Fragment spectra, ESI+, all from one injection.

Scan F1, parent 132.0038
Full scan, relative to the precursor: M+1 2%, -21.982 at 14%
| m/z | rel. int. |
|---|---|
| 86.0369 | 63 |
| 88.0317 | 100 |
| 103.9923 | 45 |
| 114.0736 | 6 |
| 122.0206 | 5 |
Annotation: Reads as inorganic or metal-containing ion. This scan alone may not settle the call. Observed at 2.7 min. Energy setting: 35.

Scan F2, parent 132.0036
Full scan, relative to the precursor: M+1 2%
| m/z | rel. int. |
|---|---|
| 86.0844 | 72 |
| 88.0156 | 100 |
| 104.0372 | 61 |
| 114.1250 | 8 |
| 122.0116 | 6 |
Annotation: Reads as inorganic or metal-containing ion. This scan alone may not settle the call. Observed at 2.8 min. Energy setting: 35.

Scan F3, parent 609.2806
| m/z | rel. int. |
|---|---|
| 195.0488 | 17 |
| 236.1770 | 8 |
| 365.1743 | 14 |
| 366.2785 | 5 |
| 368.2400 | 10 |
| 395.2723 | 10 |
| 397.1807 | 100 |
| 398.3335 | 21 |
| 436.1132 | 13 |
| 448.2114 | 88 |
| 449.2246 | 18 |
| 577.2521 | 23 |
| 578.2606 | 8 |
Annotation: [M+H]+ of C33H40N2O9; best candidate, uncertain: Reserpine, COC(=O)C1C2CC3c4[nH]c5cc(OC)ccc5c4CCN3CC2CC(OC(=O)c2cc(OC)c(OC)c(OC)c2)C1OC. This scan alone may not settle the call. Observed at 2.8 min. Energy setting: 35.
Fragment ions: 195.0488 C6H11O7+; 366.2785 C25H36NO+; 397.1807 C27H25O3+; 448.2114 C27H30NO5+ loss of C6H11NO4; 577.2521 C32H37N2O8+ loss of CH4O
Ranked candidates for C33H40N2O9 [M+H]+: 0.51 Reserpine, COC(=O)C1C2CC3c4[nH]c5cc(OC)ccc5c4CCN3CC2CC(OC(=O)c2cc(OC)c(OC)c(OC)c2)C1OC; 0.15 Methoserpidine, COC(=O)C1C2CC3c4[nH]c5ccc(OC)cc5c4CCN3CC2CC(OC(=O)c2cc(OC)c(OC)c(OC)c2)C1OC; 0.04 COC(=O)C1=C(OC)C(OC(=O)c2cc(OC)c(OC)c(OC)c2)CC2CN3CCC4c5ccc(OC)cc5NC4C3CC12; 0.30 not listed

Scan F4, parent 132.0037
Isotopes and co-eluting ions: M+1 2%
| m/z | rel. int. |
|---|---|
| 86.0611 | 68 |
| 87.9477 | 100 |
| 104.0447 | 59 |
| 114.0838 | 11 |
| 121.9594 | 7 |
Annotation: Reads as inorganic or metal-containing ion. This scan alone may not settle the call. Observed at 2.7 min. Energy setting: 35.

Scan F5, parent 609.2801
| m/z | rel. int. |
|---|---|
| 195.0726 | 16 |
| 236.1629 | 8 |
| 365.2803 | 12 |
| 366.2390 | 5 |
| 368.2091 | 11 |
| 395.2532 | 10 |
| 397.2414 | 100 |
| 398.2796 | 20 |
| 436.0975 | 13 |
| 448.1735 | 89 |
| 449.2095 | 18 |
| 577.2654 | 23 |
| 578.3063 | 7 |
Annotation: Tentative composition C33H41N2O9+. This scan alone may not settle the call. Observed at 2.9 min. Energy setting: 35.

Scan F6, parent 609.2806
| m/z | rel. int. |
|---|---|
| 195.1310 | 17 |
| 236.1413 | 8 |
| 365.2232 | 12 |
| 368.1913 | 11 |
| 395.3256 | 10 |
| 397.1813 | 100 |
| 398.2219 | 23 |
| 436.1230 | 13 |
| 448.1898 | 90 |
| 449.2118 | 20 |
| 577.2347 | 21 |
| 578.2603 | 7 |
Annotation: [M+H]+ of C33H40N2O9; best candidate, uncertain: Reserpine, COC(=O)C1C2CC3c4[nH]c5cc(OC)ccc5c4CCN3CC2CC(OC(=O)c2cc(OC)c(OC)c(OC)c2)C1OC. This scan alone may not settle the call. Observed at 2.8 min. Energy setting: 35.
Fragment ions: 368.1913 C15H30NO9+; 397.1813 C27H25O3+; 448.1898 C30H26NO3+ loss of C3H15NO6; 449.2118 C31H29O3+ loss of C2H12N2O6
Ranked candidates for C33H40N2O9 [M+H]+: 0.58 Reserpine, COC(=O)C1C2CC3c4[nH]c5cc(OC)ccc5c4CCN3CC2CC(OC(=O)c2cc(OC)c(OC)c(OC)c2)C1OC; 0.19 Methoserpidine, COC(=O)C1C2CC3c4[nH]c5ccc(OC)cc5c4CCN3CC2CC(OC(=O)c2cc(OC)c(OC)c(OC)c2)C1OC; 0.23 not listed

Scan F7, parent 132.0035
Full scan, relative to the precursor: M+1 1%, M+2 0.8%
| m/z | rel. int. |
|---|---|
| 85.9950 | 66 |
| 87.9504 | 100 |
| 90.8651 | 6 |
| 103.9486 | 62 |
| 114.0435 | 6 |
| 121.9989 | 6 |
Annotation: Reads as inorganic or metal-containing ion. Observed at 2.9 min. Energy setting: 35.

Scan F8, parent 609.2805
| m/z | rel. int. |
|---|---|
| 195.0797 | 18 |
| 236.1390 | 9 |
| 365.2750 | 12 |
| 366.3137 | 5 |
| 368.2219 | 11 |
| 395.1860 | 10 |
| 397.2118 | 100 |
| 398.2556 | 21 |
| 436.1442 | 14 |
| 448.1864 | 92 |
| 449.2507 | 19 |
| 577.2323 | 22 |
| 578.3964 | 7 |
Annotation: [M+H]+ of C33H40N2O9; a weak lead is Reserpine, COC(=O)C1C2CC3c4[nH]c5cc(OC)ccc5c4CCN3CC2CC(OC(=O)c2cc(OC)c(OC)c(OC)c2)C1OC or something close to it. Observed at 2.7 min. Energy setting: 35.
Fragment ions: 195.0797 C14H11O+; 368.2219 C23H30NO3+; 395.1860 C24H27O5+; 397.2118 C23H29N2O4+
Ranked candidates for C33H40N2O9 [M+H]+: 0.32 Reserpine, COC(=O)C1C2CC3c4[nH]c5cc(OC)ccc5c4CCN3CC2CC(OC(=O)c2cc(OC)c(OC)c(OC)c2)C1OC; 0.12 Methoserpidine, COC(=O)C1C2CC3c4[nH]c5ccc(OC)cc5c4CCN3CC2CC(OC(=O)c2cc(OC)c(OC)c(OC)c2)C1OC; 0.56 not listed

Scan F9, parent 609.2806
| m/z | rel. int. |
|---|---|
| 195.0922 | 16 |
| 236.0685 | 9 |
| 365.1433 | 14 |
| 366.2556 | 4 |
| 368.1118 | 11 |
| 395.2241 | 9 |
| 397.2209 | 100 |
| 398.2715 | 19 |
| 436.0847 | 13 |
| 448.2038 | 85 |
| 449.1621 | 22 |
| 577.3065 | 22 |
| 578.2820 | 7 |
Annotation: [M+H]+ of C33H40N2O9; best candidate, uncertain: Reserpine, COC(=O)C1C2CC3c4[nH]c5cc(OC)ccc5c4CCN3CC2CC(OC(=O)c2cc(OC)c(OC)c(OC)c2)C1OC. This scan alone may not settle the call. Observed at 2.7 min. Energy setting: 35.
Fragment ions: 195.0922 C13H11N2+; 368.1118 C20H18NO6+; 449.1621 C26H25O7+ loss of C7H16N2O2
Ranked candidates for C33H40N2O9 [M+H]+: 0.51 Reserpine, COC(=O)C1C2CC3c4[nH]c5cc(OC)ccc5c4CCN3CC2CC(OC(=O)c2cc(OC)c(OC)c(OC)c2)C1OC; 0.16 Methoserpidine, COC(=O)C1C2CC3c4[nH]c5ccc(OC)cc5c4CCN3CC2CC(OC(=O)c2cc(OC)c(OC)c(OC)c2)C1OC; 0.33 not listed

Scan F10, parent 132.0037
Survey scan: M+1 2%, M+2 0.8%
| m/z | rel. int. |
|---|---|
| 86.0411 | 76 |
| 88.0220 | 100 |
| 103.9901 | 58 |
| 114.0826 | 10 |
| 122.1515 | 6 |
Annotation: Reads as inorganic or metal-containing ion. This scan alone may not settle the call. Observed at 2.8 min. Energy setting: 35.

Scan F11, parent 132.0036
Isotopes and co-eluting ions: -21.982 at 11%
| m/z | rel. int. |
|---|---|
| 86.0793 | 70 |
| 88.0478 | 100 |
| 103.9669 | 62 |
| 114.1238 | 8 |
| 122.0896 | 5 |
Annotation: Reads as inorganic or metal-containing ion. This scan alone may not settle the call. Observed at 2.8 min. Energy setting: 35.

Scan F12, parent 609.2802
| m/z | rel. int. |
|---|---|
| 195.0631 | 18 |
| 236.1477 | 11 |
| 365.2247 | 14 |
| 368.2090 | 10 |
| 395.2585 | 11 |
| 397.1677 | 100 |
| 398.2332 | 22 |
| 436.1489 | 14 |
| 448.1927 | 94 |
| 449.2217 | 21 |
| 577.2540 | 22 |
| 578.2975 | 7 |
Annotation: [M+H]+ of C33H40N2O9; best candidate, uncertain: Reserpine, COC(=O)C1C2CC3c4[nH]c5cc(OC)ccc5c4CCN3CC2CC(OC(=O)c2cc(OC)c(OC)c(OC)c2)C1OC. Observed at 2.9 min. Energy setting: 35.
Fragment ions: 195.0631 C5H11N2O6+; 236.1477 C10H22NO5+; 368.2090 C19H30NO6+; 395.2585 C26H35O3+; 398.2332 C24H32NO4+; 449.2217 C30H29N2O2+ loss of C3H12O7; 577.2540 C32H37N2O8+ loss of CH4O
Ranked candidates for C33H40N2O9 [M+H]+: 0.62 Reserpine, COC(=O)C1C2CC3c4[nH]c5cc(OC)ccc5c4CCN3CC2CC(OC(=O)c2cc(OC)c(OC)c(OC)c2)C1OC; 0.17 Methoserpidine, COC(=O)C1C2CC3c4[nH]c5ccc(OC)cc5c4CCN3CC2CC(OC(=O)c2cc(OC)c(OC)c(OC)c2)C1OC; 0.21 not listed

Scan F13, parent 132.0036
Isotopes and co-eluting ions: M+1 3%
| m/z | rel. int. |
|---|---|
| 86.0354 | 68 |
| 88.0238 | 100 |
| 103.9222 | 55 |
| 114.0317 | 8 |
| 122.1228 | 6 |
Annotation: Reads as inorganic or metal-containing ion. This scan alone may not settle the call. Observed at 2.9 min. Energy setting: 35.

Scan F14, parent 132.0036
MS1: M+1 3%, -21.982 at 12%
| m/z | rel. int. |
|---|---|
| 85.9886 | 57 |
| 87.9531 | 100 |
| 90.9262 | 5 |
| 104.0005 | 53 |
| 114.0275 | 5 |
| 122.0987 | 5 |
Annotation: Reads as inorganic or metal-containing ion. This scan alone may not settle the call. Observed at 2.7 min. Energy setting: 35.

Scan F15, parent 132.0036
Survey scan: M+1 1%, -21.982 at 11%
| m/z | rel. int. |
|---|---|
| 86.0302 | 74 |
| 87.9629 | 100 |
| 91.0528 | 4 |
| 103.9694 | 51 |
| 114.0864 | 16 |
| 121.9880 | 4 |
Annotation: Reads as inorganic or metal-containing ion. Observed at 2.8 min. Energy setting: 35.

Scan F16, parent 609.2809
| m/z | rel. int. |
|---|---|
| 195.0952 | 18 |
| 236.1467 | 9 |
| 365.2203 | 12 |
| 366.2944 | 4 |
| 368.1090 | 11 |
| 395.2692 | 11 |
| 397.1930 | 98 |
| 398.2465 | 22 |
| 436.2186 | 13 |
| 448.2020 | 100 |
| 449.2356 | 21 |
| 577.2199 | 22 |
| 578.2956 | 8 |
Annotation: [M+H]+ of C33H40N2O9; best candidate, uncertain: Reserpine, COC(=O)C1C2CC3c4[nH]c5cc(OC)ccc5c4CCN3CC2CC(OC(=O)c2cc(OC)c(OC)c(OC)c2)C1OC. This scan alone may not settle the call. Observed at 2.7 min. Energy setting: 35.
Fragment ions: 395.2692 C25H35N2O2+; 398.2465 C28H32NO+
Ranked candidates for C33H40N2O9 [M+H]+: 0.51 Reserpine, COC(=O)C1C2CC3c4[nH]c5cc(OC)ccc5c4CCN3CC2CC(OC(=O)c2cc(OC)c(OC)c(OC)c2)C1OC; 0.14 Methoserpidine, COC(=O)C1C2CC3c4[nH]c5ccc(OC)cc5c4CCN3CC2CC(OC(=O)c2cc(OC)c(OC)c(OC)c2)C1OC; 0.35 not listed

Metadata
Species named by the depositors: Cucurbita maxima
Mass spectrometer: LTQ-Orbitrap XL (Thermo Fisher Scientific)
This injection: treatment: raw; organism: Cucurbita maxima; tissue: fruit; isolate: KDRI2022_SE67_CM0001
Study: LC-MS analysis of boiled squash
